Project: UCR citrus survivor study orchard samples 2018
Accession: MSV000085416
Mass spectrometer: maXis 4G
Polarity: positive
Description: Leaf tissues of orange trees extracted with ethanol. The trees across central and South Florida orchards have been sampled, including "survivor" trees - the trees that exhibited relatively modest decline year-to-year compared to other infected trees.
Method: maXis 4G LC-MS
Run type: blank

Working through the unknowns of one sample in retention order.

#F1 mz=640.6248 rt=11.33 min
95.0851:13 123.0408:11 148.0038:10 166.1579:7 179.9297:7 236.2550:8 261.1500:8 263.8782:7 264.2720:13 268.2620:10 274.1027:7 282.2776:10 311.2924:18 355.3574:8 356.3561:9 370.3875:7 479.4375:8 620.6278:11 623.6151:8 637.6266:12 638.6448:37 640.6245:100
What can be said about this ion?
Low-mass fragments fit 95.0851 C7H11+. No confident formula. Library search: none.

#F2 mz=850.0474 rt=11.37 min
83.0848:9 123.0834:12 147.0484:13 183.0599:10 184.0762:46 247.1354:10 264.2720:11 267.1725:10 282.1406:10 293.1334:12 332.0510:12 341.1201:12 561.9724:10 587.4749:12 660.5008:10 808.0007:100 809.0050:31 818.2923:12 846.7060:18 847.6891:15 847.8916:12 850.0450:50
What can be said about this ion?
Precursor loses C3H6 to 808.0007. Low-mass fragments fit 83.0848 C6H11+. No confident formula. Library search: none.

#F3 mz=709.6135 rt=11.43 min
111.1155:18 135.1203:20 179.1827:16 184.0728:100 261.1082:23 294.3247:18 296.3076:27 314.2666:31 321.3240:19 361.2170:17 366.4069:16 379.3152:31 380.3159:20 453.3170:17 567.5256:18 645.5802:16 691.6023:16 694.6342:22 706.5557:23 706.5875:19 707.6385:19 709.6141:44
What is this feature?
Precursor loses H2O to 691.6023. No confident formula. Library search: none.

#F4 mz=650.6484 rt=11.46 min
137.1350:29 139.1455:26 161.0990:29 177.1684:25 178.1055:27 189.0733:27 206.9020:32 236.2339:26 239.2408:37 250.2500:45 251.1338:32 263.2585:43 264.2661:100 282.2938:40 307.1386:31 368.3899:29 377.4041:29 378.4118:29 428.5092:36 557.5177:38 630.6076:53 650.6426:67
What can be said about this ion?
Best ion formula, uncertain: C42H84NO3+. A better scan would help confirm this. Much of the strong signal is not assigned to this ion.

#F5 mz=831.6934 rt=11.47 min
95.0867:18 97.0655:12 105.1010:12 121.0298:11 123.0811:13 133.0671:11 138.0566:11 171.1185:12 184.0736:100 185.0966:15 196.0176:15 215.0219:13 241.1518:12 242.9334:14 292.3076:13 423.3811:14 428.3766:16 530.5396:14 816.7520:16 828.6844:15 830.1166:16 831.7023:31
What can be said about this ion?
Low-mass fragments fit 123.0811 C8H11O+, 97.0655 C6H9O+. No confident formula. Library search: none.

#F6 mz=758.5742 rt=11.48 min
85.0645:10[C5H9O+] 133.0850:9 146.9840:8[C4H4O4P+] 165.0917:14[C10H13O2+] 174.9915:8 184.0728:100[C5H15NO4P+] 225.0756:9[C11H13O5+] 280.2672:8 287.1975:8 303.0812:8 324.3269:8[C21H42NO+] 379.1760:13 413.1906:9 472.3613:10 485.4381:8 608.6529:8 622.9352:10 688.5428:10 739.5290:9 755.4302:10 756.7048:16 758.5638:10[C42H81NO8P+ precursor]
Annotation?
[M+H]+ of PC 34:2, C42H80NO8P. A better scan would help confirm this. Confidence 0.93.

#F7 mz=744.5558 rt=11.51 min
79.0552:11 113.0070:11 132.0651:9[C5H10NO3+] 168.0630:9 175.1317:12 184.0742:100[C5H15NO4P+] 184.1050:10 190.1346:9 209.1476:9 237.1497:11[C14H21O3+] 245.2285:9 284.2921:10 290.2736:13 298.1650:13[C15H24NO5+] 313.2928:11 389.1664:11 561.4208:13 603.5286:34 735.2428:10 741.4362:15 741.6361:10 742.5518:13
What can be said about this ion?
Best ion formula, uncertain: C41H79NO8P+. A better scan would help confirm this. Confidence 0.72.

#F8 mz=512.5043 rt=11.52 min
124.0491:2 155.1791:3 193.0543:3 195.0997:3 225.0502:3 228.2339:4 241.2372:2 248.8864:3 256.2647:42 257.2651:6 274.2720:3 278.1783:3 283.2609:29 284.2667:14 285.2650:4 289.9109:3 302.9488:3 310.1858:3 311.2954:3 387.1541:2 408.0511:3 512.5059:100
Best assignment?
Best ion formula, uncertain: C32H66NO3+. A better scan would help confirm this.

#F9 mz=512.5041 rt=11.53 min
83.0851:1 118.0852:1 153.0887:1 169.0839:1 191.1845:2 197.0775:2 217.1906:1 228.2327:3[C14H30NO+] 229.2379:2 256.2639:36[C16H34NO+] 257.2659:5 262.1313:1 271.1137:2 283.2635:27[C18H35O2+] 284.2687:5 285.2597:1 295.1568:2 311.3094:1 317.0695:1 323.1864:1 452.3654:1 512.5052:100[C32H66NO3+ precursor]
What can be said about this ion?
Best ion formula, uncertain: C32H66NO3+. A better scan would help confirm this. Confidence 0.75.

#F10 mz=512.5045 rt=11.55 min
113.0950:1 123.0441:2 219.9708:1 228.2356:3 256.2628:32[C16H34NO+] 257.2711:5 283.2653:20 284.2664:1 299.1310:1 502.4424:1 509.0236:1 510.9488:1 512.5055:100[C32H66NO3+ precursor]
Best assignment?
Best ion formula, uncertain: C32H66NO3+. A better scan would help confirm this. Confidence 0.75.

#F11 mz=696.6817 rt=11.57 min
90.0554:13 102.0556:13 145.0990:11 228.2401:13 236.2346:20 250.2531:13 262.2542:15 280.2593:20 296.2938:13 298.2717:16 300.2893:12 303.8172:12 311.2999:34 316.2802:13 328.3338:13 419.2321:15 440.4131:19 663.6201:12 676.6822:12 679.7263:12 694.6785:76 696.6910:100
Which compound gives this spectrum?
Low-mass fragments fit 102.0556 C4H8NO2+, 90.0554 C3H8NO2+. No confident formula. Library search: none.

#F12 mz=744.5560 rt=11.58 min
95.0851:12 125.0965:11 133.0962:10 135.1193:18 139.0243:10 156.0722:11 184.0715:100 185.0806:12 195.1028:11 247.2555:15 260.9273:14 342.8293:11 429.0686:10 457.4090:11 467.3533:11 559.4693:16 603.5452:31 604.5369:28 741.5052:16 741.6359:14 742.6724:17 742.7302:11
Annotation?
Best ion formula, uncertain: C41H79NO8P+.

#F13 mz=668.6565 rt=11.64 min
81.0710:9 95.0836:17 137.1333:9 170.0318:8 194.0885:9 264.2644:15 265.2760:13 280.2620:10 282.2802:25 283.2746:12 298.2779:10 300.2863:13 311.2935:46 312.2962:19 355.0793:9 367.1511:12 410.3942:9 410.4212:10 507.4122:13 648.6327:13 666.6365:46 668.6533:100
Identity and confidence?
Best ion formula, uncertain: C42H86NO4+.

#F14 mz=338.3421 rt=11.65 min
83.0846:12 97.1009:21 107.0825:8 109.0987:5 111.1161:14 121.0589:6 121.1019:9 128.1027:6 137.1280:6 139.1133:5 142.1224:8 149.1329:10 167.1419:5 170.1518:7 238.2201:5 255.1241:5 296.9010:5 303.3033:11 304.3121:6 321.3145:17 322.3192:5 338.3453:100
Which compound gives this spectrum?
Precursor loses NH3 to 321.3145. Candidate ion formulas, none certain: C22H44NO+ 0.88. The first would be C22H43NO as [M+H]+. Under C22H44NO+: main product ions: 321.3145 C22H41O+, 303.3033 C22H39+, 149.1329 C11H17+, 142.1224 C8H16NO+, 121.1019 C9H13+, 111.1161 C8H15+, 97.1009 C7H13+, 83.0846 C6H11+. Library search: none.

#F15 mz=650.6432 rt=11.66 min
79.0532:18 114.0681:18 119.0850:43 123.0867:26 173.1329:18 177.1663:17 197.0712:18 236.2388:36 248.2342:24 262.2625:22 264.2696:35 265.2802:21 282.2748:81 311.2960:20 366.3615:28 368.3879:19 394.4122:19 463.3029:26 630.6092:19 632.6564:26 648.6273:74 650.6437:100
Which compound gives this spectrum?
Best ion formula, uncertain: C42H84NO3+. Much of the strong signal is not assigned to this ion.
